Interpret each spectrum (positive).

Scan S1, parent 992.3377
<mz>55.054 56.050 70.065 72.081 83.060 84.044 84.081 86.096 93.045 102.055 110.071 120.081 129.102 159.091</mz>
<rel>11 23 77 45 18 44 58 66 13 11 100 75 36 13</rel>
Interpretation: Small ions: 159.091 C10H11N2+, 129.102 C6H13N2O+, 120.081 C8H10N+, 110.071 C5H8N3+, 102.055 C4H8NO2+, 93.045 C5H5N2+, 86.096 C5H12N+, 84.081 C5H10N+, 84.044 C4H6NO+, 83.060 C4H7N2+, 72.081 C4H10N+, 70.065 C4H8N+, 56.050 C3H6N+, 55.054 C4H7+. Possible markers: 120.081 (phenylalanine immonium), 110.071 (histidine immonium), 86.096 (leucine or isoleucine immonium). No confident formula. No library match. Eluted at 290 s.

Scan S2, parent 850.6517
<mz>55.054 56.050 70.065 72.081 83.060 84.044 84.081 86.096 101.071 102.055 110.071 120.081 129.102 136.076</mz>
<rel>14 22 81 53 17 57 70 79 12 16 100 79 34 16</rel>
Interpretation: Small ions: 136.076 C8H10NO+, 129.102 C6H13N2O+, 120.081 C8H10N+, 110.071 C5H8N3+, 102.055 C4H8NO2+, 101.071 C4H9N2O+, 86.096 C5H12N+, 84.081 C5H10N+, 84.044 C4H6NO+, 83.060 C4H7N2+, 72.081 C4H10N+, 70.065 C4H8N+, 56.050 C3H6N+, 55.054 C4H7+. Possible markers: 136.076 (tyrosine immonium), 120.081 (phenylalanine immonium), 110.071 (histidine immonium). No confident formula. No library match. Eluted at 290 s.

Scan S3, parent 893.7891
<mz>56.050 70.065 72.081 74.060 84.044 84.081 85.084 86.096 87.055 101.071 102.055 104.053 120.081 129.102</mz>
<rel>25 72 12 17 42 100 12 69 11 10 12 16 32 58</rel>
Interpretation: Small ions: 129.102 C6H13N2O+, 120.081 C8H10N+, 102.055 C4H8NO2+, 101.071 C4H9N2O+, 87.055 C3H7N2O+, 86.096 C5H12N+, 84.081 C5H10N+, 84.044 C4H6NO+, 74.060 C3H8NO+, 72.081 C4H10N+, 70.065 C4H8N+, 56.050 C3H6N+. Possible markers: 120.081 (phenylalanine immonium), 86.096 (leucine or isoleucine immonium), 84.081 (lysine or pipecolate immonium). No confident formula. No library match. Eluted at 280 s.

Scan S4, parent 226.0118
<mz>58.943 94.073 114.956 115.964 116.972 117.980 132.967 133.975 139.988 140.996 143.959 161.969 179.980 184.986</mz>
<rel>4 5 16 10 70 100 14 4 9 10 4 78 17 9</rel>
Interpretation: Likely inorganic or metal-containing ion. Estimated probability 0.80. Eluted at 286 s.

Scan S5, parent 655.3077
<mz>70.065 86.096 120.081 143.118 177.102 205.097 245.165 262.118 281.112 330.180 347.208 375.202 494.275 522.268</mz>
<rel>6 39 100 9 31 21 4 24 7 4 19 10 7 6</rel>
<label>"C4H8N+" "C5H12N+" "C8H10N+" "C7H15N2O+" "C10H13N2O+" "C11H13N2O2+" "" "C13H16N3O3+" "C13H17N2O5+" "" "C18H27N4O3+" "" "" ""</label>
Interpretation: [M+H]+ of C32H42N6O9; a weak lead is CC(C)CC(NC(=O)CNC(=O)C(Cc1ccccc1)NC(=O)CN)C(=O)NC(Cc1ccccc1)C(=O)NC(CC(=O)O)C(=O)O or something close to it. Likely class: Polypeptides. Estimated probability 0.52. Eluted at 284 s.
Chance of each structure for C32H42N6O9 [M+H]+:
- 35% CC(C)CC(NC(=O)CNC(=O)C(Cc1ccccc1)NC(=O)CN)C(=O)NC(Cc1ccccc1)C(=O)NC(CC(=O)O)C(=O)O
- 3% CCC(C)C(NC(=O)CNC(=O)C(Cc1ccccc1)NC(=O)CN)C(=O)NC(Cc1ccccc1)C(=O)NC(CC(=O)O)C(=O)O (in silico)
- 62% other

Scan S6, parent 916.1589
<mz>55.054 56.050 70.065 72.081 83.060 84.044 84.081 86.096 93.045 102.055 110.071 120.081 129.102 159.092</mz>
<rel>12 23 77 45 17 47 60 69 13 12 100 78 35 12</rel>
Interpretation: Small ions: 159.092 C10H11N2+, 129.102 C6H13N2O+, 120.081 C8H10N+, 110.071 C5H8N3+, 102.055 C4H8NO2+, 93.045 C5H5N2+, 86.096 C5H12N+, 84.081 C5H10N+, 84.044 C4H6NO+, 83.060 C4H7N2+, 72.081 C4H10N+, 70.065 C4H8N+, 56.050 C3H6N+, 55.054 C4H7+. Possible markers: 120.081 (phenylalanine immonium), 110.071 (histidine immonium), 86.096 (leucine or isoleucine immonium). No confident formula. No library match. Eluted at 289 s.

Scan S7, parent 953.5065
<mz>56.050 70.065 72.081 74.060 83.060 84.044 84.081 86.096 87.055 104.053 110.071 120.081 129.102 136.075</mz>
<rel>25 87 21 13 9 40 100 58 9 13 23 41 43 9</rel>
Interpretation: Small ions: 129.102 C6H13N2O+, 120.081 C8H10N+, 110.071 C5H8N3+, 87.055 C3H7N2O+, 86.096 C5H12N+, 84.081 C5H10N+, 84.044 C4H6NO+, 83.060 C4H7N2+, 74.060 C3H8NO+, 72.081 C4H10N+, 70.065 C4H8N+, 56.050 C3H6N+. Possible markers: 120.081 (phenylalanine immonium), 110.071 (histidine immonium), 86.096 (leucine or isoleucine immonium). No confident formula. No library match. Eluted at 280 s.

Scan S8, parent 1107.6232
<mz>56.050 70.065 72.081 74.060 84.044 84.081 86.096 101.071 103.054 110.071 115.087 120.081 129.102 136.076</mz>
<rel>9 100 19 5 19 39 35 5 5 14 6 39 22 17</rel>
<label>"C3H6N+" "C4H8N+" "C4H10N+" "C3H8NO+" "C4H6NO+" "C5H10N+" "C5H12N+" "C4H9N2O+" "C8H7+" "C5H8N3+" "C5H11N2O+" "C8H10N+" "C6H13N2O+" "C8H10NO+"</label>
Interpretation: Best ion formula, uncertain: C52H87N10O16+. This ion alone may not settle the call. Estimated probability 0.59. Eluted at 290 s.

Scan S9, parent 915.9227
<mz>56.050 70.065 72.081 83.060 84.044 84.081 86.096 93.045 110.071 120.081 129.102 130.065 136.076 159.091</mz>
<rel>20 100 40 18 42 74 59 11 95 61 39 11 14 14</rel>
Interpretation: Small ions: 159.091 C10H11N2+, 136.076 C8H10NO+, 130.065 C9H8N+, 129.102 C6H13N2O+, 120.081 C8H10N+, 110.071 C5H8N3+, 93.045 C5H5N2+, 86.096 C5H12N+, 84.081 C5H10N+, 84.044 C4H6NO+, 83.060 C4H7N2+, 72.081 C4H10N+, 70.065 C4H8N+, 56.050 C3H6N+. Possible markers: 120.081 (phenylalanine immonium), 110.071 (histidine immonium), 86.096 (leucine or isoleucine immonium). No confident formula. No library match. Eluted at 290 s.

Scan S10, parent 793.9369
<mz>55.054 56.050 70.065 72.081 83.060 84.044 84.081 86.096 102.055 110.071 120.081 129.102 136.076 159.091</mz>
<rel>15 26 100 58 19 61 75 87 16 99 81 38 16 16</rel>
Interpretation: Small ions: 159.091 C10H11N2+, 136.076 C8H10NO+, 129.102 C6H13N2O+, 120.081 C8H10N+, 110.071 C5H8N3+, 102.055 C4H8NO2+, 86.096 C5H12N+, 84.081 C5H10N+, 84.044 C4H6NO+, 83.060 C4H7N2+, 72.081 C4H10N+, 70.065 C4H8N+, 56.050 C3H6N+, 55.054 C4H7+. Possible markers: 159.091 (tryptophan immonium), 136.076 (tyrosine immonium), 120.081 (phenylalanine immonium). No confident formula. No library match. Eluted at 289 s.

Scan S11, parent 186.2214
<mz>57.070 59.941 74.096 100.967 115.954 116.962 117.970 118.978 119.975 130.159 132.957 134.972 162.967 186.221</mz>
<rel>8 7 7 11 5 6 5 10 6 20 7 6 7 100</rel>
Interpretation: Ion formula C12H28N+; adduct and structure open. Eluted at 286 s.

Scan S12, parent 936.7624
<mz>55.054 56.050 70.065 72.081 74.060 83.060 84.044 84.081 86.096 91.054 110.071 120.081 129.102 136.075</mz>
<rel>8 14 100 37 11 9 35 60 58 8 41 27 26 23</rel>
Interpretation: Small ions: 136.075 C8H10NO+, 129.102 C6H13N2O+, 120.081 C8H10N+, 110.071 C5H8N3+, 91.054 C7H7+, 86.096 C5H12N+, 84.081 C5H10N+, 84.044 C4H6NO+, 83.060 C4H7N2+, 74.060 C3H8NO+, 72.081 C4H10N+, 70.065 C4H8N+, 56.050 C3H6N+, 55.054 C4H7+. Possible markers: 136.075 (tyrosine immonium), 120.081 (phenylalanine immonium), 110.071 (histidine immonium). No confident formula. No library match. Eluted at 289 s.

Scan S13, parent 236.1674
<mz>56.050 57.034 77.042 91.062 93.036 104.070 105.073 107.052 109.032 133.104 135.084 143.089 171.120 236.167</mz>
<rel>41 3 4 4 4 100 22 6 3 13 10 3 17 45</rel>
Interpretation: Formula candidates: C11H26NO2S+, score 0.86. If right, neutral C11H25NO2S, [M+H]+. If C11H26NO2S+: main product ions: 171.120 C10H19S+, 135.084 C6H15OS+, 133.104 C7H17S+, 107.052 C4H11OS+, 104.070 C4H10NO2+, 56.050 C3H6N+. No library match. Eluted at 283 s.

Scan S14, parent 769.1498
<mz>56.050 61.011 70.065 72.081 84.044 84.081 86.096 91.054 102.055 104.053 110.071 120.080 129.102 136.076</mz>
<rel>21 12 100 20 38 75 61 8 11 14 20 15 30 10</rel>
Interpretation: Small ions: 136.076 C8H10NO+, 129.102 C6H13N2O+, 120.080 C8H10N+, 110.071 C5H8N3+, 102.055 C4H8NO2+, 91.054 C7H7+, 86.096 C5H12N+, 84.081 C5H10N+, 84.044 C4H6NO+, 72.081 C4H10N+, 70.065 C4H8N+, 56.050 C3H6N+. Possible markers: 110.071 (histidine immonium), 86.096 (leucine or isoleucine immonium), 84.081 (lysine or pipecolate immonium). No confident formula. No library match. Eluted at 287 s.

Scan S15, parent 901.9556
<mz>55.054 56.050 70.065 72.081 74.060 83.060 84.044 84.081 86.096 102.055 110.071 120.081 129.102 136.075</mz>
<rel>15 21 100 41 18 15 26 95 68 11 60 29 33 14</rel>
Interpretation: Small ions: 120.081 C8H10N+, 102.055 C4H8NO2+, 86.096 C5H12N+, 84.081 C5H10N+, 84.044 C4H6NO+, 83.060 C4H7N2+, 74.060 C3H8NO+, 72.081 C4H10N+, 70.065 C4H8N+, 56.050 C3H6N+, 55.054 C4H7+. Possible markers: 120.081 (phenylalanine immonium), 86.096 (leucine or isoleucine immonium), 84.081 (lysine or pipecolate immonium). No confident formula. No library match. Eluted at 280 s.

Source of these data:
Sample origin: Mus musculus
Mass spectrometer: Q Exactive
Material: liver
Genotype: Baat knockout
Extract: 70% methanol
Data set: BAAT knockout mouse metabolome
